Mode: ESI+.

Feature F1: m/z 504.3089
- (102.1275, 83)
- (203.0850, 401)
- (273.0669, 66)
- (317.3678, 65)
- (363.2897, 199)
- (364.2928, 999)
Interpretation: Ion formula probably C25H47NO7P+. This scan alone may not settle the call. Elutes at 271 s. CE 21.

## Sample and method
Organism or sample type: Homo sapiens; human cytomegalovirus
MS platform: Thermo Orbitrap Exploris 240
Sample: treatment: HCMV infection with vehicle (water); strain: primary human foreskin fibroblasts (HFF); method: positive mode, reversed phase C18; material: cultured primary fibroblast cells; time: 72 hours post infection; dna synthesis inhibtor: H20 Time
Project: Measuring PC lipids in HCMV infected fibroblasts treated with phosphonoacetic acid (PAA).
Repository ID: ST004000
